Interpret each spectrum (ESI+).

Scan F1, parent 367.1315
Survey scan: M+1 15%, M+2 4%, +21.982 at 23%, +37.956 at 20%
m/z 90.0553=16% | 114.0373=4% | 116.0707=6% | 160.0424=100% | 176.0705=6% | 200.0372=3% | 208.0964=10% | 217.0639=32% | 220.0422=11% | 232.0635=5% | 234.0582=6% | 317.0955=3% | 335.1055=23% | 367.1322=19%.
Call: [M+H]+ of C17H22N2O5S, probably COC(=O)C(NC(=O)Cc1ccccc1)C1NC(C(=O)O)C(C)(C)S1. Estimated probability 0.72. tR 0.9 min. CE 25.
Candidates for C17H22N2O5S [M+H]+, with the chance of each: COC(=O)C(NC(=O)Cc1ccccc1)C1NC(C(=O)O)C(C)(C)S1, p=72%; not listed, p=28%
Assigned peaks: 367.1322 C17H23N2O5S+ (precursor); 335.1055 C16H19N2O4S+ loss of CH4O; 234.0582 C12H12NO2S+; 232.0635 C9H14NO4S+ (piece *C(C(=O)OC)C1NC(C(=O)O)C(C)(C)S1); 220.0422 C11H10NO2S+; 217.0639 C8H13N2O3S+; 208.0964 C11H14NO3+ (piece *C(NC(=O)Cc1ccccc1)C(=O)OC); 176.0705 C10H10NO2+; 160.0424 C6H10NO2S+ (piece *C1NC(C(=O)O)C(C)(C)S1); 116.0707 C5H10NO2+; 114.0373 C5H8NS+; 90.0553 C3H8NO2+

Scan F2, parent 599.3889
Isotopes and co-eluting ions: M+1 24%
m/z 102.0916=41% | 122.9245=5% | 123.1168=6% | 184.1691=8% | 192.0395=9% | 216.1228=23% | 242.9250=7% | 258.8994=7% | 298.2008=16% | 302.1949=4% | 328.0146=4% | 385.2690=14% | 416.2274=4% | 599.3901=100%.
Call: By mass alone: 123.1168 C9H15+, 102.0916 C5H12NO+. tR 0.9 min. CE 25.

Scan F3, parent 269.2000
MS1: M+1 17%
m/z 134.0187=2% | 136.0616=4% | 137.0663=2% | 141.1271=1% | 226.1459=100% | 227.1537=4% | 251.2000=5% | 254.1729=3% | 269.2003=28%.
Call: [M+H]+ of C18H24N2; best candidate, uncertain: N-propan-2-yl-4-[4-(propan-2-ylamino)phenyl]aniline, CC(C)Nc1ccc(-c2ccc(NC(C)C)cc2)cc1. Estimated probability 0.57. tR 0.9 min. CE 25.
Candidates for C18H24N2 [M+H]+, with the chance of each: N-propan-2-yl-4-[4-(propan-2-ylamino)phenyl]aniline, CC(C)Nc1ccc(-c2ccc(NC(C)C)cc2)cc1, p=57%; not listed, p=43%
Assigned peaks: 269.2003 C18H25N2+ (precursor); 227.1537 C15H19N2+ loss of C3H6; 226.1459 C15H18N2+•

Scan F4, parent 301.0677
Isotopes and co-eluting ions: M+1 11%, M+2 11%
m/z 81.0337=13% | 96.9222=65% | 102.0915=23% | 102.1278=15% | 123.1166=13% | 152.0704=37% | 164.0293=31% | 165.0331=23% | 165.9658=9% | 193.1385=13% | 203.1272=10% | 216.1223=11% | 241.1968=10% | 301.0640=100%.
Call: By mass alone: 152.0704 C8H10NO2+, 81.0337 C5H5O+. tR 0.9 min. CE 25.

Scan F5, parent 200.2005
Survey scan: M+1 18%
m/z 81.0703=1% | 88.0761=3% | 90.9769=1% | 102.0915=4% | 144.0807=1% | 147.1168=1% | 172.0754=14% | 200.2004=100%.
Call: Ion C12H26NO+, likely [M+H]+ of C12H25NO; structure open. tR 0.9 min. CE 25.

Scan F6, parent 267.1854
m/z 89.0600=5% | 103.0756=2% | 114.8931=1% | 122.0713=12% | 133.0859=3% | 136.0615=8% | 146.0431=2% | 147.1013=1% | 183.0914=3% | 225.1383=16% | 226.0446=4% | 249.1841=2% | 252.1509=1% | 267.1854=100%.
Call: Losses from the precursor: C3H6 to 225.1383. By mass alone: 103.0756 C5H11O2+, 89.0600 C4H9O2+. Commonly read as 89.0600 (polyethylene glycol unit), though other structures fit. tR 0.9 min. CE 25.

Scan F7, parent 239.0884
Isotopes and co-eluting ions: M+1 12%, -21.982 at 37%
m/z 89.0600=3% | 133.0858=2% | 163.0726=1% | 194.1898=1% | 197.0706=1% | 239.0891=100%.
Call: Ion C10H16NaO5+, likely [M+Na]+ of C10H16O5; structure open. Another ion of the same compound would help confirm this. Estimated probability 0.75. tR 0.9 min. CE 25.
Assigned peaks: 239.0891 C10H16NaO5+ (precursor); 163.0726 C8H12NaO2+ loss of C2H4O3; 133.0858 C6H13O3+; 89.0600 C4H9O2+

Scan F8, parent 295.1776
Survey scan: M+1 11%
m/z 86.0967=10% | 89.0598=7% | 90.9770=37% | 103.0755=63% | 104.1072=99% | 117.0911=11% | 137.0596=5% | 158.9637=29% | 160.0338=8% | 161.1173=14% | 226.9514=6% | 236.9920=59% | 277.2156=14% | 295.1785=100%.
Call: By mass alone: 161.1173 C8H17O3+, 117.0911 C6H13O2+, 104.1072 C5H14NO+, 103.0755 C5H11O2+, 89.0598 C4H9O2+, 86.0967 C5H12N+. Commonly read as 104.1072 (choline), though other structures fit. tR 0.9 min. CE 25.

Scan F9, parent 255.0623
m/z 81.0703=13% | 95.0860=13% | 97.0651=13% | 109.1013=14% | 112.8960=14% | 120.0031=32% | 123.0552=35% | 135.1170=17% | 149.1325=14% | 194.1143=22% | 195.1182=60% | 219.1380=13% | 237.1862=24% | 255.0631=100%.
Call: The ion is C10H16KO5+. Another ion of the same compound would help confirm this. tR 0.9 min. CE 25.

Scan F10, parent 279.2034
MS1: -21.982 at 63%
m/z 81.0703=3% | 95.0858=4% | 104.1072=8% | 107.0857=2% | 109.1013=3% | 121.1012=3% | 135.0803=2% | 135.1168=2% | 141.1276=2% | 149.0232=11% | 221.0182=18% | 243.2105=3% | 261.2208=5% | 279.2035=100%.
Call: By mass alone: 141.1276 C9H17O+, 109.1013 C8H13+, 104.1072 C5H14NO+, 95.0858 C7H11+, 81.0703 C6H9+. Commonly read as 104.1072 (choline), though other structures fit. tR 0.9 min. CE 25.

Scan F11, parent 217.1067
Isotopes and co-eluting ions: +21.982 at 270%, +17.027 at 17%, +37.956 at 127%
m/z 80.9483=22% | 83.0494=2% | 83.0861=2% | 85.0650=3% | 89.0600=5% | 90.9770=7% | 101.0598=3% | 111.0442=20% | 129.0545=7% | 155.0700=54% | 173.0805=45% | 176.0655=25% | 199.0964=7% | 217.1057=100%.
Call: Losses from the precursor: H2O to 199.0964. By mass alone: 155.0700 C8H11O3+, 129.0545 C6H9O3+, 111.0442 C6H7O2+, 101.0598 C5H9O2+, 89.0600 C4H9O2+. tR 0.9 min. CE 25.

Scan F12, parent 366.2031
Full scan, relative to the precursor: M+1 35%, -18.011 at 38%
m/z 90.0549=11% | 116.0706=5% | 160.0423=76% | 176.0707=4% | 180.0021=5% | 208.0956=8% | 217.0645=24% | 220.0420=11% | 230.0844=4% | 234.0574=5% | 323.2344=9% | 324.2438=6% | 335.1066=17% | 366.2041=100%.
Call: By mass alone: 116.0706 C5H10NO2+, 90.0549 C3H8NO2+. tR 0.9 min. CE 25.

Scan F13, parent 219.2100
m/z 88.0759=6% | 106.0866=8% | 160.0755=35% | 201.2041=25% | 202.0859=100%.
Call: No annotation. tR 0.9 min. CE 25.

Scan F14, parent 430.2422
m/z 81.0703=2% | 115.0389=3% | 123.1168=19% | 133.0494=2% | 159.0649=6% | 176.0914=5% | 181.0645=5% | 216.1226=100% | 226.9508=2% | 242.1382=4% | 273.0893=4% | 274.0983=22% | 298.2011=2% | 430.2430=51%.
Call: [M+H]+ of C21H35NO8, probably COC(=O)CCC(=O)OCCN1C(C)(C)CC(OC(=O)CCC(=O)OC)CC1(C)C. Estimated probability 0.75. tR 0.9 min. CE 25.
Candidates for C21H35NO8 [M+H]+, with the chance of each: COC(=O)CCC(=O)OCCN1C(C)(C)CC(OC(=O)CCC(=O)OC)CC1(C)C, p=75%; not listed, p=25%
Assigned peaks: 430.2430 C21H36NO8+ (precursor); 242.1382 C12H20NO4+; 216.1226 C10H18NO4+; 181.0645 C13H9O+; 176.0914 C7H14NO4+; 159.0649 C7H11O4+ (piece *CCOC(=O)CCC(=O)OC); 123.1168 C9H15+

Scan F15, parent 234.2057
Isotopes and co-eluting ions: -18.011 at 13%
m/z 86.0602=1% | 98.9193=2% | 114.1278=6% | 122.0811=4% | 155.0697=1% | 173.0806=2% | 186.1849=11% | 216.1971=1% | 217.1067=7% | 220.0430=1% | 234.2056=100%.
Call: Ion formula probably C12H28NO3+. This spectrum alone may not be enough to confirm it. Estimated probability 0.73. tR 0.9 min. CE 25.
Candidates for C12H27NO3 [M+H]+, with the chance of each: N,N-bis(2-hydroxyethyl)octan-1-amine oxide, CCCCCCCC[N+]([O-])(CCO)CCO, p=33%; not listed, p=67%
Assigned peaks: 234.2056 C12H28NO3+ (precursor); 186.1849 C11H24NO+ loss of CH4O2; 122.0811 C4H12NO3+; 114.1278 C7H16N+; 86.0602 C4H8NO+

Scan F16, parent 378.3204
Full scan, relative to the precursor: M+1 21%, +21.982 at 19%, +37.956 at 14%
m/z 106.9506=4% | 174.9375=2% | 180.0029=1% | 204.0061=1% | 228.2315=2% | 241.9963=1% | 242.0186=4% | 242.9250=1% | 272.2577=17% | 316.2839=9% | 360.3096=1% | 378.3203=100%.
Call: Ion C20H44NO5+, likely [M+H]+ of C20H43NO5; structure open. Estimated probability 0.81. tR 0.9 min. CE 25.
Candidates for C20H43NO5 [M+H]+, with the chance of each: CCCCCCCCCCN(CCOCCO)CCOCCOCCO, p=49%; not listed, p=51%
Assigned peaks: 378.3203 C20H44NO5+ (precursor); 316.2839 C18H38NO3+ loss of C2H6O2; 272.2577 C16H34NO2+; 228.2315 C14H30NO+

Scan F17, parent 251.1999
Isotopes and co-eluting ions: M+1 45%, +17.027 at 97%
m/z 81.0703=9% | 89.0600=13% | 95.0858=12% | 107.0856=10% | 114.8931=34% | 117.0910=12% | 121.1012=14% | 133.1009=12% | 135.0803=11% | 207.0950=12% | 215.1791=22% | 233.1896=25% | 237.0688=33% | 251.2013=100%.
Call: Losses from the precursor: H2O to 233.1896, 2 H2O to 215.1791. By mass alone: 135.0803 C9H11O+, 133.1009 C10H13+, 121.1012 C9H13+, 117.0910 C6H13O2+, 107.0856 C8H11+, 95.0858 C7H11+, 89.0600 C4H9O2+, 81.0703 C6H9+. Commonly read as 89.0600 (polyethylene glycol unit), though other structures fit. tR 0.9 min. CE 25.

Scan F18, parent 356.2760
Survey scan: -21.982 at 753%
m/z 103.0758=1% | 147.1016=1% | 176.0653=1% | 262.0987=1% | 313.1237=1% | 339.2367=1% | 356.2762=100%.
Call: The ion is C18H39NNaO4+. Another ion of the same compound would help confirm this. tR 0.9 min. CE 25.

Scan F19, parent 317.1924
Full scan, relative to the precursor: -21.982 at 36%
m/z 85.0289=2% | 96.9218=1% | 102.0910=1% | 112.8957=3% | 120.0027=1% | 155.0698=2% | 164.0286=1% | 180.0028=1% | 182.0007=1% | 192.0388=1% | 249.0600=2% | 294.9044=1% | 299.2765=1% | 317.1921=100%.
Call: By mass alone: 102.0910 C5H12NO+, 85.0289 C4H5O2+. tR 0.9 min. CE 25.

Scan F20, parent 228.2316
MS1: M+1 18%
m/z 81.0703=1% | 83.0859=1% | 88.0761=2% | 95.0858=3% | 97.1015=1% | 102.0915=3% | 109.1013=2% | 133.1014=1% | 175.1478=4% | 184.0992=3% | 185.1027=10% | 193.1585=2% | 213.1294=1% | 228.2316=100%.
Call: Ion formula probably C14H30NO+. tR 1.0 min. CE 25.

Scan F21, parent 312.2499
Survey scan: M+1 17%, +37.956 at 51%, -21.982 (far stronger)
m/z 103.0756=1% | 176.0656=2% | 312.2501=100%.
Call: The ion is C16H35NNaO3+. Another ion of the same compound would help confirm this. tR 1.0 min. CE 25.

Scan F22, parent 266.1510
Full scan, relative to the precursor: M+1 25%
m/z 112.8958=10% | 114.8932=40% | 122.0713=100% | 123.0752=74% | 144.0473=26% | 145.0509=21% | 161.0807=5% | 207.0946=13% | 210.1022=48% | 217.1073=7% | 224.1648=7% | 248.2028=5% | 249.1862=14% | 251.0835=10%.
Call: The ion is C13H25KNO2+. Another ion of the same compound would help confirm this. tR 1.0 min. CE 25.

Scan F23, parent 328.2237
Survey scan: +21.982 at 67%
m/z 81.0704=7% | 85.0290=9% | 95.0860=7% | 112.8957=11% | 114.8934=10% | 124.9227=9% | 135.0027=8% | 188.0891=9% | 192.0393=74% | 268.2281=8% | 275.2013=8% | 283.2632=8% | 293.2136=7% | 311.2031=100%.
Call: By mass alone: 95.0860 C7H11+, 85.0290 C4H5O2+, 81.0704 C6H9+. tR 1.0 min. CE 25.

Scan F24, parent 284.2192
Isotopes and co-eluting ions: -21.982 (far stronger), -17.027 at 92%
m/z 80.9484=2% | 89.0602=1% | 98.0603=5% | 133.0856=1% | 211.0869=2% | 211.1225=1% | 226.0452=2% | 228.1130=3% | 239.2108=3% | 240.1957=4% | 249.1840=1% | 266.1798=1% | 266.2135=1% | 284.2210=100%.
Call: The ion is C14H31NNaO3+. Another ion of the same compound would help confirm this. tR 1.0 min. CE 25.

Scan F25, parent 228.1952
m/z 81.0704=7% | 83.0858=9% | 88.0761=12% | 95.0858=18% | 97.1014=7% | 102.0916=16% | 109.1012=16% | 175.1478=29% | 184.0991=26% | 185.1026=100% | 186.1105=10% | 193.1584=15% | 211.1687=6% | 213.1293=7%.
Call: The ion is C13H26NO2+. The spectrum may be mixed. tR 1.0 min. CE 25.

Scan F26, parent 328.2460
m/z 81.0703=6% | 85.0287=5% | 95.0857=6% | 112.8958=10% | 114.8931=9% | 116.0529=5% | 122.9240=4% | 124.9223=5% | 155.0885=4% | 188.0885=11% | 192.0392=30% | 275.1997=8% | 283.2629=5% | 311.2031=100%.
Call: By mass alone: 95.0857 C7H11+, 85.0287 C4H5O2+, 81.0703 C6H9+. The spectrum may be mixed. tR 1.0 min. CE 25.

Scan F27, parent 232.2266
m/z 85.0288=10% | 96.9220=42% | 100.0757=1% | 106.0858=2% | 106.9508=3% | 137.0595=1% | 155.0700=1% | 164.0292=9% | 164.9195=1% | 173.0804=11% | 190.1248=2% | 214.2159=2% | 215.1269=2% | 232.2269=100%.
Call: Ion formula probably C13H30NO2+. This spectrum alone may not be enough to confirm it. tR 1.0 min. CE 25.

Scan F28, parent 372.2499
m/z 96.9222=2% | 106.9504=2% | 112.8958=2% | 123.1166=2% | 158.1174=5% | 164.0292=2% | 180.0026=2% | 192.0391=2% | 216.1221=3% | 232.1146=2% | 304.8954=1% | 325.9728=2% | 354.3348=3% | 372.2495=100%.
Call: Ion formula probably C18H39KNO4+. Another ion of the same compound would help confirm this. tR 1.0 min. CE 25.

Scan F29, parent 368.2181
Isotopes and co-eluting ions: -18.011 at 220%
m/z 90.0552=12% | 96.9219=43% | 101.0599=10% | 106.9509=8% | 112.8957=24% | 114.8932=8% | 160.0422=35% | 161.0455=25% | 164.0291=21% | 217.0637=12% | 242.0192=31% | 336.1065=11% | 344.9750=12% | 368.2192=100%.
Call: By mass alone: 161.0455 C7H5N4O+, 101.0599 C5H9O2+, 90.0552 C3H8NO2+. tR 1.0 min. CE 25.

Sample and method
Organism: Homo sapiens
Acquired on: ABI Sciex 6600 TripleTOF
Material: Cultured cells
Genotype: wild type
Strain: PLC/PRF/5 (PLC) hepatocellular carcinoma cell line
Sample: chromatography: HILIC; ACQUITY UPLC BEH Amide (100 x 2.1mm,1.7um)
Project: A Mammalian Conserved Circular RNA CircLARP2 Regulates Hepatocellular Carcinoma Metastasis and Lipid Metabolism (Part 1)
